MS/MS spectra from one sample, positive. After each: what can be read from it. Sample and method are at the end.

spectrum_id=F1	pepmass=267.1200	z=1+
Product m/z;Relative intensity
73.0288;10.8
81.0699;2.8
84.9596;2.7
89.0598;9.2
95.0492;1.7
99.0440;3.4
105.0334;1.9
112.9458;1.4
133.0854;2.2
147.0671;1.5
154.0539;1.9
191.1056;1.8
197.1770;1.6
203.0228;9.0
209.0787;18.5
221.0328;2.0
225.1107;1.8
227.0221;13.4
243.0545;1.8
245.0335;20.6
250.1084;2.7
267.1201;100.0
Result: Ion C12H20NaO5+, likely [M+Na]+ of C12H20O5; structure open. RT 56 s.

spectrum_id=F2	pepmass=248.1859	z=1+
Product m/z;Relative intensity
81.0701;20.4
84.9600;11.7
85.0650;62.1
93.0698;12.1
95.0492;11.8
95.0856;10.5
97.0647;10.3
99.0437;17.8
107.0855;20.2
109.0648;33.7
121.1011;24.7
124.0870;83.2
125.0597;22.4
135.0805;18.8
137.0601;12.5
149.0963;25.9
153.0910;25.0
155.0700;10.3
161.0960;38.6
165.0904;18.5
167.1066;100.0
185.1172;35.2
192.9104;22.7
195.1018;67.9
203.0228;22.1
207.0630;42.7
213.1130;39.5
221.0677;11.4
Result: Ion C12H26NO4+, likely [M+NH4]+ of C12H22O4; structure open. RT 57 s.
Peaks:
185.1172 C10H17O3+ (loss of C2H9NO)
167.1066 C10H15O2+ (loss of C2H11NO2)
153.0910 C9H13O2+ (loss of C3H13NO2)
149.0963 C10H13O+ (loss of C2H13NO3)
135.0805 C9H11O+
125.0597 C7H9O2+
121.1011 C9H13+
109.0648 C7H9O+
107.0855 C8H11+
99.0437 C5H7O2+
97.0647 C6H9O+
95.0856 C7H11+
95.0492 C6H7O+
93.0698 C7H9+
85.0650 C5H9O+
81.0701 C6H9+

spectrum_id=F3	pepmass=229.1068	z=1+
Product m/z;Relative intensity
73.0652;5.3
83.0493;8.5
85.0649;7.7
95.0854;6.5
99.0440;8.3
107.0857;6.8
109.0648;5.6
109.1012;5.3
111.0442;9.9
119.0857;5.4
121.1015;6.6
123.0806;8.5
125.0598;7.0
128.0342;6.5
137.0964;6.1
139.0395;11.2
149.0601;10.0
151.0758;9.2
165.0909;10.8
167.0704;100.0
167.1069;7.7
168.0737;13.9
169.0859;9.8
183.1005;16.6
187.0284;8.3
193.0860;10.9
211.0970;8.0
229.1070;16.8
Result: Ion C11H17O5+, likely [M+H]+ of C11H16O5; structure open. A better scan would help confirm this. RT 58 s.
Peaks:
229.1070 C11H17O5+ precursor
211.0970 C11H15O4+ (loss of H2O)
193.0860 C11H13O3+ (loss of 2 H2O)
183.1005 C10H15O3+ (loss of CH2O2)
169.0859 C9H13O3+ (loss of C2H4O2)
167.1069 C10H15O2+ (loss of CH2O3)
167.0704 C9H11O3+ (loss of C2H6O2)
165.0909 C10H13O2+ (loss of CH2O2 + H2O)
151.0758 C9H11O2+ (loss of C2H6O3)
149.0601 C9H9O2+ (loss of C2H8O3)
139.0395 C7H7O3+ (loss of C4H10O2)
137.0964 C9H13O+ (loss of C2H4O4)
125.0598 C7H9O2+
123.0806 C8H11O+
121.1015 C9H13+
119.0857 C9H11+
111.0442 C6H7O2+
109.1012 C8H13+
109.0648 C7H9O+
107.0857 C8H11+
99.0440 C5H7O2+
95.0854 C7H11+
85.0649 C5H9O+
83.0493 C5H7O+
73.0652 C4H9O+

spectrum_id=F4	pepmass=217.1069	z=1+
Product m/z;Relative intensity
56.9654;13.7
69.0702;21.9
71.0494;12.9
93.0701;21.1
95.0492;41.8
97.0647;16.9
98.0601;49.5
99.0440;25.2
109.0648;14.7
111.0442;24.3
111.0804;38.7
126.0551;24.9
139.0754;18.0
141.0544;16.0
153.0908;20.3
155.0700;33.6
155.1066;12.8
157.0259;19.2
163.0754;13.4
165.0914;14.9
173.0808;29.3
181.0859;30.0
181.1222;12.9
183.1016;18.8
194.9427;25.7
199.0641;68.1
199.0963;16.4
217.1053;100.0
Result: Best ion formula, uncertain: C10H17O5+. A better scan would help confirm this. RT 60 s.
Peaks:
217.1053 C10H17O5+ precursor
199.0963 C10H15O4+ (loss of H2O)
181.0859 C10H13O3+ (loss of 2 H2O)
173.0808 C8H13O4+ (loss of C2H4O)
163.0754 C10H11O2+ (loss of 3 H2O)
155.1066 C9H15O2+ (loss of CH2O3)
155.0700 C8H11O3+ (loss of C2H6O2)
153.0908 C9H13O2+ (loss of CH2O2 + H2O)
141.0544 C7H9O3+ (loss of C3H8O2)
139.0754 C8H11O2+ (loss of C2H6O3)
111.0804 C7H11O+
111.0442 C6H7O2+
109.0648 C7H9O+
99.0440 C5H7O2+
97.0647 C6H9O+
95.0492 C6H7O+
93.0701 C7H9+
71.0494 C4H7O+
69.0702 C5H9+

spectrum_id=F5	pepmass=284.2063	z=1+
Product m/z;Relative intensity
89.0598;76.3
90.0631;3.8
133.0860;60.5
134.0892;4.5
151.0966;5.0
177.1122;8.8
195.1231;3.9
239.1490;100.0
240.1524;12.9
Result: [M+NH4]+ of C12H26O6; best candidate, uncertain: 3,6,9,12,15-Pentaoxaheptadecan-1-ol, CCOCCOCCOCCOCCOCCO. Class: Organooxygen compounds. RT 63 s.
Chance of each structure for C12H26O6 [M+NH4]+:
3,6,9,12,15-Pentaoxaheptadecan-1-ol, CCOCCOCCOCCOCCOCCO 0.55
not listed 0.45
Peaks:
239.1490 C10H23O6+ (loss of C2H7N)
151.0966 C6H15O4+
133.0860 C6H13O3+
89.0598 C4H9O2+

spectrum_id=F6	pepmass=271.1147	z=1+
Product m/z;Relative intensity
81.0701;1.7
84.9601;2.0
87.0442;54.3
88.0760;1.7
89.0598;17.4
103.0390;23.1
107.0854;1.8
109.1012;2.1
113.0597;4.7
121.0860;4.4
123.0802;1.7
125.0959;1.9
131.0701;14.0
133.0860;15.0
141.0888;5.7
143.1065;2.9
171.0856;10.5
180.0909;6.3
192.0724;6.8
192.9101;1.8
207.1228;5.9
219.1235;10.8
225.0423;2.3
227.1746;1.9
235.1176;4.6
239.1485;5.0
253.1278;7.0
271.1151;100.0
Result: Probably not a sample metabolite as such: magnesium adduct ion, MgC13H20O3Na+. RT 63 s.

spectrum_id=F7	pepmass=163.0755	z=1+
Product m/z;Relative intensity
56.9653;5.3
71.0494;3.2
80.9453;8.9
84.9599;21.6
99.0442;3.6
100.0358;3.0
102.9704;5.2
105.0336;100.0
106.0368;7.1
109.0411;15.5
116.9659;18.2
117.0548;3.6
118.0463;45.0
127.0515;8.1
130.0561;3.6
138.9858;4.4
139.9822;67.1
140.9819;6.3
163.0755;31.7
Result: Composition C10H11O2+; not identified further. Some main peaks are unassigned, so the spectrum may be mixed. RT 65 s.

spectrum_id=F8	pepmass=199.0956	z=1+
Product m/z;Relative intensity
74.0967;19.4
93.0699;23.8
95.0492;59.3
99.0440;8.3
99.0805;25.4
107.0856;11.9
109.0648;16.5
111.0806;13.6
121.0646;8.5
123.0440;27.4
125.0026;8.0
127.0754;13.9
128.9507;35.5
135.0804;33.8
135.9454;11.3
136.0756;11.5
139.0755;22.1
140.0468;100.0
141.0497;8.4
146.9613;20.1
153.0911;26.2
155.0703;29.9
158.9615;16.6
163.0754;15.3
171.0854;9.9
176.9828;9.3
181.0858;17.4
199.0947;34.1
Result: Ion C10H15O4+, likely [M+H]+ of C10H14O4; structure open. A better scan would help confirm this. RT 65 s.
Peaks:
199.0947 C10H15O4+ precursor
181.0858 C10H13O3+ (loss of H2O)
163.0754 C10H11O2+ (loss of 2 H2O)
155.0703 C8H11O3+ (loss of C2H4O)
153.0911 C9H13O2+ (loss of CH2O2)
140.0468 C7H8O3+•
139.0755 C8H11O2+ (loss of C2H4O2)
135.0804 C9H11O+ (loss of CH2O2 + H2O)
127.0754 C7H11O2+ (loss of C3H4O2)
123.0440 C7H7O2+ (loss of C3H8O2)
121.0646 C8H9O+ (loss of C2H6O3)
111.0806 C7H11O+ (loss of C3H4O3)
109.0648 C7H9O+ (loss of C3H6O3)
107.0856 C8H11+ (loss of C2H4O4)
99.0805 C6H11O+
99.0440 C5H7O2+
95.0492 C6H7O+
93.0699 C7H9+

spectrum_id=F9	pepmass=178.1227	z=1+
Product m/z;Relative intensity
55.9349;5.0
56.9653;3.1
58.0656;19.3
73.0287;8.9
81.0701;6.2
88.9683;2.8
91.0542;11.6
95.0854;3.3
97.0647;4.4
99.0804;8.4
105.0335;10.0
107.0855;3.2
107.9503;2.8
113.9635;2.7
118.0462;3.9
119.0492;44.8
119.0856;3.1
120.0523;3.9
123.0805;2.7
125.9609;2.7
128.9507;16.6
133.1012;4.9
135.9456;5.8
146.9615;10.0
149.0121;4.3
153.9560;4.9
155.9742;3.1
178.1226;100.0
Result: Ion C11H16NO+, likely [M]+ of C11H16NO; structure open. RT 66 s.
Chance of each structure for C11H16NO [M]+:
trimethyl(phenacyl)azanium, C[N+](C)(C)CC(=O)c1ccccc1 0.50
not listed 0.50
Peaks:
178.1226 C11H16NO+ precursor
133.1012 C10H13+ (loss of CH3NO)
123.0805 C8H11O+ (loss of C3H5N)
119.0856 C9H11+ (loss of C2H5NO)
119.0492 C8H7O+ (loss of C3H9N)
107.0855 C8H11+ (loss of C3H5NO)
105.0335 C7H5O+ (loss of C4H11N)
99.0804 C6H11O+ (loss of C5H5N)
97.0647 C6H9O+ (loss of C5H7N)
95.0854 C7H11+ (loss of C4H5NO)
91.0542 C7H7+ (loss of C4H9NO)
81.0701 C6H9+ (loss of C5H7NO)
58.0656 C3H8N+

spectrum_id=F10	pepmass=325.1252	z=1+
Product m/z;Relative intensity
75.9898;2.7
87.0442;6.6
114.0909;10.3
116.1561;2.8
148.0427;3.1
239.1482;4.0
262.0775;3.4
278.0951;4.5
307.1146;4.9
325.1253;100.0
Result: Best ion formula, uncertain: C14H22NaO7+. A better scan would help confirm this. RT 66 s.

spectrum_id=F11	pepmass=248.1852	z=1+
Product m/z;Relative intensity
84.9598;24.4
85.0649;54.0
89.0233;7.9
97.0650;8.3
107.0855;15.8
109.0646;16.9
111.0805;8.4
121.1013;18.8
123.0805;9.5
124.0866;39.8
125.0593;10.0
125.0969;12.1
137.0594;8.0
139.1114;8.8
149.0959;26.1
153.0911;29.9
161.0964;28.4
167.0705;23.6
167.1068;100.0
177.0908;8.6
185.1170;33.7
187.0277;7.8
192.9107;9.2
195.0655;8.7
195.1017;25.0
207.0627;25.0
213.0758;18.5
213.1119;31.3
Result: Ion C12H26NO4+, likely [M+NH4]+ of C12H22O4; structure open. RT 67 s.
Peaks:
185.1170 C10H17O3+ (loss of C2H9NO)
167.1068 C10H15O2+ (loss of C2H11NO2)
153.0911 C9H13O2+ (loss of C3H13NO2)
149.0959 C10H13O+ (loss of C2H13NO3)
139.1114 C9H15O+
125.0969 C8H13O+
125.0593 C7H9O2+
123.0805 C8H11O+
121.1013 C9H13+
111.0805 C7H11O+
109.0646 C7H9O+
107.0855 C8H11+
97.0650 C6H9O+
89.0233 C3H5O3+
85.0649 C5H9O+

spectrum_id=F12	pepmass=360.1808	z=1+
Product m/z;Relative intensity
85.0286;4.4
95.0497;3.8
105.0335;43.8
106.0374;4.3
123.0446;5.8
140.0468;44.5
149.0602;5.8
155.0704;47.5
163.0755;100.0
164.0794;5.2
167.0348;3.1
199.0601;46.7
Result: Best ion formula, uncertain: C20H26NO5+. RT 68 s.
Chance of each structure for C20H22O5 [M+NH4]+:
Di(propylene glycol) dibenzoate, CC(COCC(C)OC(=O)c1ccccc1)OC(=O)c1ccccc1 0.32
2-(2-benzoyloxypropoxy)propyl benzoate, CC(COC(=O)c1ccccc1)OCC(C)OC(=O)c1ccccc1 0.10
3-(3-benzoyloxypropoxy)propyl benzoate, O=C(OCCCOCCCOC(=O)c1ccccc1)c1ccccc1 0.09
2-(1-benzoyloxypropan-2-yloxy)propyl benzoate, CC(COC(=O)c1ccccc1)OC(C)COC(=O)c1ccccc1 0.04
not listed 0.45
Peaks:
199.0601 C9H11O5+
163.0755 C10H11O2+
155.0704 C8H11O3+
149.0602 C9H9O2+
140.0468 C7H8O3+•
123.0446 C7H7O2+
105.0335 C7H5O+
85.0286 C4H5O2+

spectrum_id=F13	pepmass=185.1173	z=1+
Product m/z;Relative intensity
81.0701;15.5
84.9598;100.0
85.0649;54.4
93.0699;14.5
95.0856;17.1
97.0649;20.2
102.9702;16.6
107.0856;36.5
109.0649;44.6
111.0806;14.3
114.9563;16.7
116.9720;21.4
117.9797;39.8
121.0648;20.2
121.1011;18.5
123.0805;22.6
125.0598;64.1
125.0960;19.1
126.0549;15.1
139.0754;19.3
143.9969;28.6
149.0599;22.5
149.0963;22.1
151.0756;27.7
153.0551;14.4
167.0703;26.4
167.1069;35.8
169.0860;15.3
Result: Ion C10H17O3+, likely [M+H]+ of C10H16O3; structure open. RT 70 s.
Peaks:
169.0860 C9H13O3+ (loss of CH4)
167.1069 C10H15O2+ (loss of H2O)
151.0756 C9H11O2+ (loss of CH6O)
149.0963 C10H13O+ (loss of 2 H2O)
139.0754 C8H11O2+ (loss of C2H6O)
125.0960 C8H13O+ (loss of C2H4O2)
125.0598 C7H9O2+ (loss of C3H8O)
123.0805 C8H11O+ (loss of C2H6O2)
121.1011 C9H13+ (loss of CH2O2 + H2O)
121.0648 C8H9O+ (loss of C2H8O2)
111.0806 C7H11O+ (loss of C3H6O2)
109.0649 C7H9O+ (loss of C3H8O2)
107.0856 C8H11+ (loss of C2H6O3)
97.0649 C6H9O+ (loss of C4H8O2)
95.0856 C7H11+ (loss of C3H6O3)
93.0699 C7H9+ (loss of C3H8O3)
85.0649 C5H9O+
81.0701 C6H9+

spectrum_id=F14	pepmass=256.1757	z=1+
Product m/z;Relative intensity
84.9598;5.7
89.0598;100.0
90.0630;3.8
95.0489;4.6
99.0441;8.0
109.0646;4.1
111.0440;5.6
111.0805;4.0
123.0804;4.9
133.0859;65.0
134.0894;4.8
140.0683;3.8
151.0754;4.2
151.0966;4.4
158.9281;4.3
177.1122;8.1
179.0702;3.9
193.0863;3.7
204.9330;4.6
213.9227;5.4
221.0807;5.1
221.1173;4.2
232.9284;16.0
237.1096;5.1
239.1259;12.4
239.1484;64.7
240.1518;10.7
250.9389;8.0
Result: [M+NH4]+ of C10H22O6; best candidate, uncertain: pentaethylene glycol, OCCOCCOCCOCCOCCO. RT 74 s.
Chance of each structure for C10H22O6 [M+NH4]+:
pentaethylene glycol, OCCOCCOCCOCCOCCO 0.63
not listed 0.37
Peaks:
239.1484 C10H23O6+ (loss of NH3)
177.1122 C8H17O4+ (loss of C2H9NO2)
151.0966 C6H15O4+
133.0859 C6H13O3+
123.0804 C8H11O+
111.0440 C6H7O2+
109.0646 C7H9O+
99.0441 C5H7O2+
95.0489 C6H7O+
89.0598 C4H9O2+

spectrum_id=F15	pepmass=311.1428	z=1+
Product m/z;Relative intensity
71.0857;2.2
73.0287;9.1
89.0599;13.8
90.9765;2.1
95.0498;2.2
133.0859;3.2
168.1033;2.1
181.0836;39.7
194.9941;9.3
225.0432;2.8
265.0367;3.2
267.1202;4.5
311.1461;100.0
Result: Small ions: 95.0498 C6H7O+, 89.0599 C4H9O2+, 73.0287 C3H5O2+, 71.0857 C5H11+. Commonly read as 89.0599 (polyethylene glycol unit), though other structures fit. RT 74 s.

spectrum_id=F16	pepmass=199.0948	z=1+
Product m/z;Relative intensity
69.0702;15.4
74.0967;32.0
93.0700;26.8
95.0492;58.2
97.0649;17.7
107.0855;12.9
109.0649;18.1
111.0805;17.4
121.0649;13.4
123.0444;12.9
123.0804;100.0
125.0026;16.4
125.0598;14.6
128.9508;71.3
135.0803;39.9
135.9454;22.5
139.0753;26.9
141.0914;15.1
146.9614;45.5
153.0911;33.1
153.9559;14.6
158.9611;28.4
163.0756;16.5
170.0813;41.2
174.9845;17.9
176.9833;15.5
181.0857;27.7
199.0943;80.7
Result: Small ions: 107.0855 C8H11+, 93.0700 C7H9+, 69.0702 C5H9+. RT 76 s.

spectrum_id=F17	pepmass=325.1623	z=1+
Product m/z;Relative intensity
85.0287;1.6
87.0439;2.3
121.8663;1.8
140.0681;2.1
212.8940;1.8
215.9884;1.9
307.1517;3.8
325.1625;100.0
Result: Best ion formula, uncertain: C15H26NaO6+. RT 77 s.

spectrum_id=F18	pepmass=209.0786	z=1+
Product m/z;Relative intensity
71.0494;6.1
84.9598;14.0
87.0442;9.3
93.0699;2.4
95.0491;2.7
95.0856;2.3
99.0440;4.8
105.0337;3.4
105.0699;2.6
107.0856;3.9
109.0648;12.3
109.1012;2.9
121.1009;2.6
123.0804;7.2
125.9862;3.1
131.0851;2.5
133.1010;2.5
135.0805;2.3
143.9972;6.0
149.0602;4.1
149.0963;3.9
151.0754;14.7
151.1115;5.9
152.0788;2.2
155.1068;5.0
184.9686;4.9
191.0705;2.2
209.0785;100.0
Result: Ion C9H14NaO4+, likely [M+Na]+ of C9H14O4; structure open. Another ion of the same compound would help confirm this. RT 77 s.
Peaks:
209.0785 C9H14NaO4+ precursor
151.0754 C9H11O2+ (loss of H3NaO2)
149.0602 C9H9O2+ (loss of H5NaO2)
135.0805 C9H11O+ (loss of H3NaO3)
123.0804 C8H11O+ (loss of CH3NaO3)
109.0648 C7H9O+
107.0856 C8H11+
105.0699 C8H9+
105.0337 C7H5O+
99.0440 C5H7O2+
95.0856 C7H11+
95.0491 C6H7O+
93.0699 C7H9+
87.0442 C4H7O2+
71.0494 C4H7O+

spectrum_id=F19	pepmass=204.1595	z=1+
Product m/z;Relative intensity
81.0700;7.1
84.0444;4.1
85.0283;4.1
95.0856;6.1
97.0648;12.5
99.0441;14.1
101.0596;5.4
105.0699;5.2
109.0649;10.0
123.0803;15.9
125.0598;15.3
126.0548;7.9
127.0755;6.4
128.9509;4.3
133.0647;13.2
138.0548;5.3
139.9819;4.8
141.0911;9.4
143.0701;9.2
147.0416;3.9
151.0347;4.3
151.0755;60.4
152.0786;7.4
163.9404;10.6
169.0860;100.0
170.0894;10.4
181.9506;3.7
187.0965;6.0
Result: Best ion formula, uncertain: C10H22NO3+. Some main peaks are unassigned, so the spectrum may be mixed. RT 78 s.

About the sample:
Source: Homo sapiens
MS platform: Q Exactive
Extract: ethanol-water (9:1)
Material: arm skin swab
Time: day 6
Method: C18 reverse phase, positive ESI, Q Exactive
